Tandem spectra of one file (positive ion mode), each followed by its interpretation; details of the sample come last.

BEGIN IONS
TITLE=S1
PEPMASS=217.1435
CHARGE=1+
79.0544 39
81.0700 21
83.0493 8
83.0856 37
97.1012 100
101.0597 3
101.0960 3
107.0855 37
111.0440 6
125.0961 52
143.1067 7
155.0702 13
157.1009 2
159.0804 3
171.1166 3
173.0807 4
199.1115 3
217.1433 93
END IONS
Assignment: Tentatively the lipid MG 8:0;O (C11H22O5, [M+H-H2O]+). Retention 160 s.
Peak formulas, by exact mass: 217.1433 = C11H21O4+ precursor | 173.0807 = C8H13O4+ loss of C3H8 | 155.0702 = C8H11O3+ loss of C3H10O | 143.1067 = C8H15O2+ loss of C3H6O2 | 125.0961 = C8H13O+ loss of C3H8O3 | 111.0440 = C6H7O2+ loss of C5H14O2 | 107.0855 = C8H11+ loss of C3H10O4 | 97.1012 = C7H13+ loss of C4H8O4 | 83.0856 = C6H11+ loss of C5H10O4 | 83.0493 = C5H7O+ loss of C6H14O3 | 81.0700 = C6H9+ loss of C5H12O4 | 79.0544 = C6H7+ loss of C5H14O4

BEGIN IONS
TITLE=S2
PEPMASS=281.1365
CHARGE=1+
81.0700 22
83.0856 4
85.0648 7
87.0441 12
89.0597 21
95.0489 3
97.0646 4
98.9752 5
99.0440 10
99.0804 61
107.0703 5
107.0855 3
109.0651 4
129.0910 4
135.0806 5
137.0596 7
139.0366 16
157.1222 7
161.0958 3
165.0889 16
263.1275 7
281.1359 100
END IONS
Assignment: Ion C13H22NaO5+, likely [M+Na]+ of C13H22O5; structure open. A better scan would help confirm this. Retention 166 s.
Peak formulas, by exact mass: 281.1359 = C13H22NaO5+ precursor | 165.0889 = C8H14NaO2+ loss of C5H8O3 | 161.0958 = C11H13O+ loss of C2H9NaO4 | 157.1222 = C9H17O2+ loss of C4H5NaO3 | 139.0366 = C5H8NaO3+ loss of C8H14O2 | 137.0596 = C8H9O2+ loss of C5H13NaO3 | 135.0806 = C9H11O+ loss of C4H11NaO4 | 129.0910 = C7H13O2+ loss of C6H9NaO3 | 109.0651 = C7H9O+ loss of C6H13NaO4 | 107.0855 = C8H11+ loss of C5H11NaO5 | 107.0703 = C4H11O3+ loss of C9H11NaO2 | 99.0804 = C6H11O+ loss of C7H11NaO4 | 99.0440 = C5H7O2+ loss of C8H15NaO3 | 97.0646 = C6H9O+ loss of C7H13NaO4 | 95.0489 = C6H7O+ loss of C7H15NaO4 | 89.0597 = C4H9O2+ loss of C9H13NaO3 | 87.0441 = C4H7O2+ loss of C9H15NaO3 | 85.0648 = C5H9O+ loss of C8H13NaO4 | 83.0856 = C6H11+ loss of C7H11NaO5 | 81.0700 = C6H9+

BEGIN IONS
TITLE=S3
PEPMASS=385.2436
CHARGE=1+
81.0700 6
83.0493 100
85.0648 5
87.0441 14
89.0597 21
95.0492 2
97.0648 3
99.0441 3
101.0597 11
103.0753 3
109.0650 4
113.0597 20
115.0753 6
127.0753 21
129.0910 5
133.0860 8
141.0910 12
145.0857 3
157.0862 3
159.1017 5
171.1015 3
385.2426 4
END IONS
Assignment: Ion C17H37O9+, likely [M+H]+ of C17H36O9; structure open. Retention 160 s.
Peak formulas, by exact mass: 385.2426 = C17H37O9+ precursor | 159.1017 = C8H15O3+ | 141.0910 = C8H13O2+ | 133.0860 = C6H13O3+ | 129.0910 = C7H13O2+ | 127.0753 = C7H11O2+ | 115.0753 = C6H11O2+ | 113.0597 = C6H9O2+ | 101.0597 = C5H9O2+ | 89.0597 = C4H9O2+ | 87.0441 = C4H7O2+ | 85.0648 = C5H9O+ | 83.0493 = C5H7O+ | 81.0700 = C6H9+

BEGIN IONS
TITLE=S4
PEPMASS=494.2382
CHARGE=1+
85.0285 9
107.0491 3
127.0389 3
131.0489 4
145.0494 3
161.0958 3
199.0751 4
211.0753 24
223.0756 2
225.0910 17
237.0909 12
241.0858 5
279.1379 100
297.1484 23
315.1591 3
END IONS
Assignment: Ion C25H36NO9+, likely [M+NH4]+ of C25H32O9; structure open. Much of the strong signal is not assigned to this ion. Retention 164 s.

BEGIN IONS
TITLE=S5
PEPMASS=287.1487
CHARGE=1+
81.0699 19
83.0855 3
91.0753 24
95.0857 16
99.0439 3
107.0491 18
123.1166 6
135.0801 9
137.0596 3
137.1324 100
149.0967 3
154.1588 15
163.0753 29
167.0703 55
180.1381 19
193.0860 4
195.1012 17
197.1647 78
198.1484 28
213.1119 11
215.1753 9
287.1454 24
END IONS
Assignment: Tentatively COc1cc(CCCO)cc(OC)c1OC(CO)CO (C14H22O6, [M+H]+). A better scan would help confirm this. Retention 160 s.
Peak formulas, by exact mass: 213.1119 = C11H17O4+ loss of C3H6O2 | 195.1012 = C11H15O3+ loss of C3H8O3 | 193.0860 = C11H13O3+ loss of C3H10O3 | 167.0703 = C9H11O3+ loss of C5H12O3 | 137.1324 = C10H17+ loss of C4H6O6 | 135.0801 = C9H11O+ loss of C5H12O5 | 123.1166 = C9H15+ loss of C5H8O6 | 107.0491 = C7H7O+ loss of C7H16O5 | 95.0857 = C7H11+ loss of C7H12O6 | 91.0753 = C4H11O2+ loss of C10H12O4 | 81.0699 = C6H9+
Possible structures for C14H22O6 [M+H]+ (probability): 0.59 COc1cc(CCCO)cc(OC)c1OC(CO)CO | 0.41 not listed

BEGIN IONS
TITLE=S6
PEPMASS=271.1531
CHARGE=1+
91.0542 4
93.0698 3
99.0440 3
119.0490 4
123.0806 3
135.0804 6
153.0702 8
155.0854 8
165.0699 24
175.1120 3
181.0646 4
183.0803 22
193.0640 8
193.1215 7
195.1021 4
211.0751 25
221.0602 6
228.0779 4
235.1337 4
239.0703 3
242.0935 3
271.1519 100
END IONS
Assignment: Fragments with one fitting formula: 155.0854 C12H11+, 153.0702 C12H9+, 135.0804 C9H11O+, 123.0806 C8H11O+, 99.0440 C5H7O2+, 93.0698 C7H9+, 91.0542 C7H7+. Often a marker: 91.0542 (benzyl or tropylium); isomers are possible. No confident formula. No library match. Retention 167 s.

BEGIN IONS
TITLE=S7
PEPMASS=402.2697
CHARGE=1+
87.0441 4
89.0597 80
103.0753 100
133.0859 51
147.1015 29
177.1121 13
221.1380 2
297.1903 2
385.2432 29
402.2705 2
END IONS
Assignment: [M+NH4]+ of C17H36O9, probably COCCOCCOCCOCCOCCOCCOCCOCCO. Retention 164 s.
Peak formulas, by exact mass: 402.2705 = C17H40NO9+ precursor | 385.2432 = C17H37O9+ loss of NH3 | 177.1121 = C8H17O4+ | 147.1015 = C7H15O3+ (*CCOCCOCCOC) | 133.0859 = C6H13O3+ | 103.0753 = C5H11O2+ (*CCOCCOC) | 89.0597 = C4H9O2+
Possible structures for C17H36O9 [M+NH4]+ (probability): 0.77 COCCOCCOCCOCCOCCOCCOCCOCCO | 0.23 not listed

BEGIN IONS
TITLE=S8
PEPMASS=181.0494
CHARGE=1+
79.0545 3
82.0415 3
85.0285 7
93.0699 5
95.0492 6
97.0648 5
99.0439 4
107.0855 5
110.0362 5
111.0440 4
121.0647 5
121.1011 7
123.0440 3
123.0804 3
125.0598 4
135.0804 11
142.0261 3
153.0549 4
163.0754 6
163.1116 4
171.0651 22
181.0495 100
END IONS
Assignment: Composition C9H9O4+; not identified further. Retention 166 s.
Peak formulas, by exact mass: 181.0495 = C9H9O4+ precursor | 153.0549 = C8H9O3+ loss of CO | 142.0261 = C6H6O4+• | 125.0598 = C7H9O2+ loss of C2O2 | 123.0440 = C7H7O2+ loss of C2H2O2 | 111.0440 = C6H7O2+ loss of C3H2O2 | 110.0362 = C6H6O2+• | 99.0439 = C5H7O2+ loss of C4H2O2 | 97.0648 = C6H9O+ loss of C3O3 | 95.0492 = C6H7O+ loss of C3H2O3 | 93.0699 = C7H9+ loss of C2O4 | 85.0285 = C4H5O2+ loss of C5H4O2 | 79.0545 = C6H7+ loss of C3H2O4

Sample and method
Organism listed for the study: Homo sapiens
MS platform: Q Exactive
Material: surface swab
Extract: ethanol
Setting: house
Data set: Homechem LCMS data
